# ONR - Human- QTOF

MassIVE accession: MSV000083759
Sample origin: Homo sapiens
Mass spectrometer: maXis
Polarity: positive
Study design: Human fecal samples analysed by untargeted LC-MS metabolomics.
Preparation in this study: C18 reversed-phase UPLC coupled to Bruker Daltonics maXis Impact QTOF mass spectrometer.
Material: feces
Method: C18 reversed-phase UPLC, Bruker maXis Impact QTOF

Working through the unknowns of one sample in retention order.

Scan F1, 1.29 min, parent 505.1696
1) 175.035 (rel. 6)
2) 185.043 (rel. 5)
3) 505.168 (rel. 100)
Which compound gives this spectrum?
The ion is C23H30NaO11+. A better scan would help confirm this.

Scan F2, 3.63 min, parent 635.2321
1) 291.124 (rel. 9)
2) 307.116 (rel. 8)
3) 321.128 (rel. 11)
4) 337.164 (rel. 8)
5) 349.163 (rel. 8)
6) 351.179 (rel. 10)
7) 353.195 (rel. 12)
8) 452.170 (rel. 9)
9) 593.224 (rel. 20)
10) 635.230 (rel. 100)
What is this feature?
Mass differences fit C2H2O to 593.224. Ranked ion formulas (unconfirmed): C35H39O9S+ 0.37.

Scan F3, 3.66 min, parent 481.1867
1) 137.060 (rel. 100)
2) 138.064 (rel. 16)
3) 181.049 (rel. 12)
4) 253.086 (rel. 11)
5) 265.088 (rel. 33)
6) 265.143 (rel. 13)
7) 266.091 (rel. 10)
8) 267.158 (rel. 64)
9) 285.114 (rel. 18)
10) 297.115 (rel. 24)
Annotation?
Ranked ion formulas (unconfirmed): C25H30NaO8+ 0.10.

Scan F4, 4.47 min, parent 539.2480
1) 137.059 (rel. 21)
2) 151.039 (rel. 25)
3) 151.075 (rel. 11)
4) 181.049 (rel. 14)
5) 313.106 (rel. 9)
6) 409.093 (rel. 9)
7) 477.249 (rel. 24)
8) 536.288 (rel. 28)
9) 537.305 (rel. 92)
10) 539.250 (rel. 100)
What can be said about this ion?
The ion is C25H40NaO11+. A better scan would help confirm this.

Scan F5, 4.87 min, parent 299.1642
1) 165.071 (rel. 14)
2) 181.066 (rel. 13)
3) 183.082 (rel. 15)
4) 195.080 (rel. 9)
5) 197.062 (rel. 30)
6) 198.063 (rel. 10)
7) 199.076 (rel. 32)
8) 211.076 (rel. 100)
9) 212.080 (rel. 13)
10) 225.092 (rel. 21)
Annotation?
Tentatively Oc1ccc2cc1-c1cc(ccc1O)CCC(O)CCCC2 or a related isomer (C19H22O3, [M+H]+). (p = 0.52).
Peak assignments: 165.071: C13H9+; 181.066: C13H9O+; 183.082: C13H11O+; 195.080: C14H11O+; 197.062: C13H9O2+; 199.076: C13H11O2+; 211.076: C14H11O2+ loss of C5H12O; 225.092: C15H13O2+ loss of C4H10O
Ranked candidates for C19H22O3 [M+H]+: 0.41 Oc1ccc2cc1-c1cc(ccc1O)CCC(O)CCCC2; 0.06 Acerogenin B, Oc1ccc2cc1Oc1ccc(cc1)CCCCC(O)CC2; 0.53 not listed

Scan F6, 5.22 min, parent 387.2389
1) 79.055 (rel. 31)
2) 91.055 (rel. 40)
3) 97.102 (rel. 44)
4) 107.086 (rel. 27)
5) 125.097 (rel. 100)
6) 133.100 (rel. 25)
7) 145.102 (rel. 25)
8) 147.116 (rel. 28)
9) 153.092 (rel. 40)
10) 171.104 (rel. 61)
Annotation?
Tentative composition C20H35O7+. (p = 0.58).
Peak assignments: 79.055: C6H7+; 91.055: C7H7+; 97.102: C7H13+; 107.086: C8H11+; 125.097: C8H13O+; 133.100: C10H13+; 145.102: C11H13+; 147.116: C11H15+; 153.092: C9H13O2+; 171.104: C9H15O3+

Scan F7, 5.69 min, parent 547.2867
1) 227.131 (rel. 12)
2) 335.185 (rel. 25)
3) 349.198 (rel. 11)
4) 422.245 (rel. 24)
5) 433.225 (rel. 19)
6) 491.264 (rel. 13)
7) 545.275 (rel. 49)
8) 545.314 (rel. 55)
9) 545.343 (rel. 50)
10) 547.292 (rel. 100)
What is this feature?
Unassigned.

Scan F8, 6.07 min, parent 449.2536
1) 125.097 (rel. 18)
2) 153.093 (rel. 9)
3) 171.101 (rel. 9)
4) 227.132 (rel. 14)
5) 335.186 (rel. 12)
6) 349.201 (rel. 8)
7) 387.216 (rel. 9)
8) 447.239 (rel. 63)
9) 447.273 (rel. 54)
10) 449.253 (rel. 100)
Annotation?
Unknown.

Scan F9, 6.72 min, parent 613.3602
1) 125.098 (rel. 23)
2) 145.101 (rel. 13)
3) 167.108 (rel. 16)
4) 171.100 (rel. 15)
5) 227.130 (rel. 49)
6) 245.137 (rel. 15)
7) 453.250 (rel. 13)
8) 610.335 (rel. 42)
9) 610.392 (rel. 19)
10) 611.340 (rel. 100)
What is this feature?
Ranked ion formulas (unconfirmed): C32H53O11+ 0.22.

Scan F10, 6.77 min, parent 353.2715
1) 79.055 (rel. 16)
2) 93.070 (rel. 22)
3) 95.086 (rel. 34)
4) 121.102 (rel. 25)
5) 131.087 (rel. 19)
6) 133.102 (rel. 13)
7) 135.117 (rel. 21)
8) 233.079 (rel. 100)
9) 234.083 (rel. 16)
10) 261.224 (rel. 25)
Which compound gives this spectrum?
Ion C21H37O4+, likely [M+H]+ of C21H36O4; structure open. (p = 0.84).
Peak assignments: 79.055: C6H7+; 93.070: C7H9+; 95.086: C7H11+; 121.102: C9H13+; 131.087: C10H11+; 133.102: C10H13+; 135.117: C10H15+; 261.224: C18H29O+ loss of C3H8O3

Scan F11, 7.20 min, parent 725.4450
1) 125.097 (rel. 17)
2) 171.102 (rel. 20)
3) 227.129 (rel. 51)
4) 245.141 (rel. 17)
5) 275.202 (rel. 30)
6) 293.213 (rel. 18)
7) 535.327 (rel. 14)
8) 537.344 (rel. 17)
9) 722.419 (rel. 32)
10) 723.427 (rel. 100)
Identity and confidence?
Ranked ion formulas (unconfirmed): C46H61O7+ 0.20; C43H65O7S+ 0.12.

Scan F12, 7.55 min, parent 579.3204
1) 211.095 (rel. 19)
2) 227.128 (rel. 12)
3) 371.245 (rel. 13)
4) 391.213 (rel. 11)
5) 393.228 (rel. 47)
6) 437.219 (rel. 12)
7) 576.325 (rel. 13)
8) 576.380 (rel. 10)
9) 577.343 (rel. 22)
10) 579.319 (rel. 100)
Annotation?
Tentative composition C29H48NaO10+.

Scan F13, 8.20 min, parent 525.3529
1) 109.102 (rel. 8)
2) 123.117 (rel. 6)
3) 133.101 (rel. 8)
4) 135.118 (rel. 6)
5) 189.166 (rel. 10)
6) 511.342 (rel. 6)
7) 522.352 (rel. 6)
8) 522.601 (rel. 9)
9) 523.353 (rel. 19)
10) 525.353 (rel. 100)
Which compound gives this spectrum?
By mass alone: 135.118 C10H15+.

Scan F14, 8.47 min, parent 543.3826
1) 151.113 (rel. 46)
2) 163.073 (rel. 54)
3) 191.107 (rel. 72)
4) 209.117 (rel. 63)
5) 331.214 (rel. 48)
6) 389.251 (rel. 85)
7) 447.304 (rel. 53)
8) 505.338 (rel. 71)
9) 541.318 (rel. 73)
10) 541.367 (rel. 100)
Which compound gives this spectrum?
Unassigned.

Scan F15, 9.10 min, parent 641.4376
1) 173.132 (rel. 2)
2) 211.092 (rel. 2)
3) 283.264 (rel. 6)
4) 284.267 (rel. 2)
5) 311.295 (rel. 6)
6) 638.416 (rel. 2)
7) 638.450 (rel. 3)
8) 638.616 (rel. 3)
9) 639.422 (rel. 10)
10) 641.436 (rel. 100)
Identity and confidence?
No annotation.

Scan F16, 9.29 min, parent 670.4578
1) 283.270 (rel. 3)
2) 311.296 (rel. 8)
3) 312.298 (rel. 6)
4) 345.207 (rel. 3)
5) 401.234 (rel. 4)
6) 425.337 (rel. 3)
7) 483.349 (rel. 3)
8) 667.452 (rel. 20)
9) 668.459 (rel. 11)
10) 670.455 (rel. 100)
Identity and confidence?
No confident match or formula.
